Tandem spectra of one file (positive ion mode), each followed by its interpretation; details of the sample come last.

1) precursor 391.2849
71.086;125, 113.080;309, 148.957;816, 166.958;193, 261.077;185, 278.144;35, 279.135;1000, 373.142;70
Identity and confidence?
Tentative composition C24H39O4+. This scan alone may not settle the call. Much of the strong signal is not assigned to this ion. It comes off at 82.5 min.

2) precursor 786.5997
184.017;1000 (C7H7NO3P+), 392.354;40, 504.446;30, 522.512;37, 726.466;45, 728.609;42, 768.779;115
Identity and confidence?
Tentative composition C44H85NO8P+. Confidence 0.60. It comes off at 82.0 min.

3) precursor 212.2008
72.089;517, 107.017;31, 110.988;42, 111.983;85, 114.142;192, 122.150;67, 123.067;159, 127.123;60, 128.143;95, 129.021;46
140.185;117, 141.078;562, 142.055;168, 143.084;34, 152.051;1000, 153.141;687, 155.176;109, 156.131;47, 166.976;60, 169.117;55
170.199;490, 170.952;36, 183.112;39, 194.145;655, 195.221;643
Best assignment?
Tentative composition C13H26NO+. This scan alone may not settle the call. Much of the strong signal is not assigned to this ion. It comes off at 81.8 min.

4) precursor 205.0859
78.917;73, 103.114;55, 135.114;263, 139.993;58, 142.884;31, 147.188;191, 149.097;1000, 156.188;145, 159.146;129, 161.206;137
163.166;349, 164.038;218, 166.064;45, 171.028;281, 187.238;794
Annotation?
Tentative composition C12H13O3+. Much of the strong signal is not assigned to this ion. It comes off at 82.3 min.

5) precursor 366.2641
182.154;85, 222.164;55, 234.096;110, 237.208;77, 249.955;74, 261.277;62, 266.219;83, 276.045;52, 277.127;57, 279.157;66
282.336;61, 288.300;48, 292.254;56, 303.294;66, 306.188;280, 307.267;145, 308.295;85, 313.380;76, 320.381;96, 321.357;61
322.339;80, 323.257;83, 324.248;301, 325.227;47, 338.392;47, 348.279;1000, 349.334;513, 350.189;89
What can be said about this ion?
Tentative composition C21H36NO4+. This scan alone may not settle the call. Much of the strong signal is not assigned to this ion. It comes off at 82.3 min.

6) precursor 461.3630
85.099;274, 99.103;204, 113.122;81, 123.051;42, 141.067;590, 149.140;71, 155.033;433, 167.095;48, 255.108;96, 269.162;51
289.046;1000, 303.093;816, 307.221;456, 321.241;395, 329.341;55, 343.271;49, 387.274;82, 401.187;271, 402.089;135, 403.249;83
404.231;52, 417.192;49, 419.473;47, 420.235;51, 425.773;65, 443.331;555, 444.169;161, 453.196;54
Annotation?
Tentative composition C29H49O4+. This scan alone may not settle the call. Much of the strong signal is not assigned to this ion. It comes off at 82.9 min.

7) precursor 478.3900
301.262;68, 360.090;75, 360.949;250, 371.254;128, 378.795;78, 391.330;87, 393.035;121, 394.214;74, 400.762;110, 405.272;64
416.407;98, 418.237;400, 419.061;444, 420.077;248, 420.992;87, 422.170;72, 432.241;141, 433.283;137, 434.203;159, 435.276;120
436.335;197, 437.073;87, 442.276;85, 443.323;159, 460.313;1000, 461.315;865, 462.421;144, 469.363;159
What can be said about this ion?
Tentative composition C29H52NO4+. Much of the strong signal is not assigned to this ion. It comes off at 83.1 min.

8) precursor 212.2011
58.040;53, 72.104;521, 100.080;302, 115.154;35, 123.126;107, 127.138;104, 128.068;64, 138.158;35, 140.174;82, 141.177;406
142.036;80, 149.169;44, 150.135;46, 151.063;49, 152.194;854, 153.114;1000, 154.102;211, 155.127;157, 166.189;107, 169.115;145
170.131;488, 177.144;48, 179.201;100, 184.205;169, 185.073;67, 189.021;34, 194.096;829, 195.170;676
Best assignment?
Tentative composition C13H26NO+. Much of the strong signal is not assigned to this ion. It comes off at 82.9 min.

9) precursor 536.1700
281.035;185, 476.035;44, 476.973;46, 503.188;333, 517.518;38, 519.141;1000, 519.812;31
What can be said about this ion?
Reads as siloxane background ion. This scan alone may not settle the call. Confidence 0.93. It comes off at 82.8 min.

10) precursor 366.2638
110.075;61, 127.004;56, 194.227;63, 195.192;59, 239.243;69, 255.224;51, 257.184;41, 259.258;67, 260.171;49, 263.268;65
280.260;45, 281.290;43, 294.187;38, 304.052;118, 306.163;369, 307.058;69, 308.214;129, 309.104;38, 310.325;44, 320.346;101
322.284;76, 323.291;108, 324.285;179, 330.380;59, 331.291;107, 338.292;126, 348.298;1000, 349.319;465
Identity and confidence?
Tentative composition C21H36NO4+. This scan alone may not settle the call. Much of the strong signal is not assigned to this ion. It comes off at 83.4 min.

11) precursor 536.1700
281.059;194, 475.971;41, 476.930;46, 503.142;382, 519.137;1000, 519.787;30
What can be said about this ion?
Reads as siloxane background ion. This scan alone may not settle the call. Confidence 0.93. It comes off at 81.7 min.

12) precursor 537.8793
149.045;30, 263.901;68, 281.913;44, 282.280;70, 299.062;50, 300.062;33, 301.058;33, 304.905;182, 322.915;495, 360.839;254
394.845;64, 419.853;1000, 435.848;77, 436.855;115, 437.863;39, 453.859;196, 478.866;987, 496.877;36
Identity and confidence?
Reads as inorganic or metal-containing ion. Confidence 0.80. It comes off at 82.4 min.

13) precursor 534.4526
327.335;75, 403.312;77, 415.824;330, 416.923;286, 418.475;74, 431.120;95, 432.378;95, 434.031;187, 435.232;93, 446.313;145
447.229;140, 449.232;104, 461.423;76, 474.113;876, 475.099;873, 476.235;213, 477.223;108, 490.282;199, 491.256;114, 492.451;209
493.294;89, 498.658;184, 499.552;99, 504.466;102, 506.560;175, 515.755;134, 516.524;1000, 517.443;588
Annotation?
Tentative composition C33H60NO4+. It comes off at 83.0 min.

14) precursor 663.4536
439.204;121 (C26H32O4P+), 495.266;1000 (C30H40O4P+), 551.329;780 (C34H48O4P+), 607.392;230 (C38H56O4P+ loss of C4H8)
Annotation?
[M+H]+ of C42H63O4P, probably Tris(2,4-di-tert-butylphenyl)phosphate, CC(C)(C)c1ccc(OP(=O)(Oc2ccc(C(C)(C)C)cc2C(C)(C)C)Oc2ccc(C(C)(C)C)cc2C(C)(C)C)c(C(C)(C)C)c1. Class: Organic phosphoric acids and derivatives. Confidence 0.80. It comes off at 82.1 min.
Ranked candidates for C42H63O4P [M+H]+: Tris(2,4-di-tert-butylphenyl)phosphate, CC(C)(C)c1ccc(OP(=O)(Oc2ccc(C(C)(C)C)cc2C(C)(C)C)Oc2ccc(C(C)(C)C)cc2C(C)(C)C)c(C(C)(C)C)c1 (0.80) | tris(3,5-ditert-butylphenyl) phosphate, CC(C)(C)c1cc(OP(=O)(Oc2cc(C(C)(C)C)cc(C(C)(C)C)c2)Oc2cc(C(C)(C)C)cc(C(C)(C)C)c2)cc(C(C)(C)C)c1 (0.04) | other (0.16)

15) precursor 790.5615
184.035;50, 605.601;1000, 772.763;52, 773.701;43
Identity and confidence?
Ion C42H81NO10P+, likely [M+H]+ of C42H80NO10P; structure open. Class: Glycerophospholipids. This scan alone may not settle the call. Confidence 0.87. It comes off at 81.5 min.

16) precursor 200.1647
97.076;43, 98.097;147 (C6H12N+), 116.107;873 (C6H14NO+ loss of C5H8O), 139.123;462, 140.107;114 (C8H14NO+ loss of C3H8O), 140.126;340, 158.118;1000 (C8H16NO2+ loss of C3H6), 158.153;33, 200.165;551 (C11H22NO2+ precursor)
What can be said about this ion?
Ion C11H22NO2+, likely [M+H]+ of C11H21NO2; structure open. Confidence 0.74. It comes off at 83.2 min.

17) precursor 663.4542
439.204;128 (C26H32O4P+), 495.266;1000 (C30H40O4P+), 551.329;766 (C34H48O4P+), 607.392;242 (C38H56O4P+ loss of C4H8)
Annotation?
[M+H]+ of C42H63O4P, probably Tris(2,4-di-tert-butylphenyl)phosphate, CC(C)(C)c1ccc(OP(=O)(Oc2ccc(C(C)(C)C)cc2C(C)(C)C)Oc2ccc(C(C)(C)C)cc2C(C)(C)C)c(C(C)(C)C)c1. Class: Organic phosphoric acids and derivatives. Confidence 0.80. It comes off at 83.2 min.
Ranked candidates for C42H63O4P [M+H]+: Tris(2,4-di-tert-butylphenyl)phosphate, CC(C)(C)c1ccc(OP(=O)(Oc2ccc(C(C)(C)C)cc2C(C)(C)C)Oc2ccc(C(C)(C)C)cc2C(C)(C)C)c(C(C)(C)C)c1 (0.80) | tris(3,5-ditert-butylphenyl) phosphate, CC(C)(C)c1cc(OP(=O)(Oc2cc(C(C)(C)C)cc(C(C)(C)C)c2)Oc2cc(C(C)(C)C)cc(C(C)(C)C)c2)cc(C(C)(C)C)c1 (0.04) | other (0.16)

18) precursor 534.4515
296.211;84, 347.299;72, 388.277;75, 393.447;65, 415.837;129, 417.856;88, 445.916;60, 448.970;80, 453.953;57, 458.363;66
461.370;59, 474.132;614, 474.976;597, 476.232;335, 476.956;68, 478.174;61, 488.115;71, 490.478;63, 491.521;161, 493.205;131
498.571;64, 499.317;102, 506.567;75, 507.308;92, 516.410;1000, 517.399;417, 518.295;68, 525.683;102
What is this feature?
Tentative composition C33H60NO4+. This scan alone may not settle the call. It comes off at 81.9 min.

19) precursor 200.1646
98.097;174 (C6H12N+), 99.081;36, 116.107;864 (C6H14NO+ loss of C5H8O), 139.123;343, 140.107;115 (C8H14NO+ loss of C3H8O), 140.127;201, 158.118;1000 (C8H16NO2+ loss of C3H6), 200.165;475 (C11H22NO2+ precursor)
Annotation?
Ion C11H22NO2+, likely [M+H]+ of C11H21NO2; structure open. Confidence 0.74. It comes off at 82.1 min.

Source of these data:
Sample origin: Homo sapiens
MS platform: LTQ Orbitrap Velos
Study design: Lipidomics of primary human airway epithelial cells infected with recombinant icMERS-CoV or mock-treated, sampled over a 0 to 48 h time course. The design compares infected with time-matched mock cells to define the host lipid response.
Time: 48 h
Method: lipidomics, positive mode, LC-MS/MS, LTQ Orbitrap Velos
Extract: MPLEx chloroform/methanol, lipid phase
Treatment: icMERS-CoV infection
Material: primary human airway epithelial cells
Study: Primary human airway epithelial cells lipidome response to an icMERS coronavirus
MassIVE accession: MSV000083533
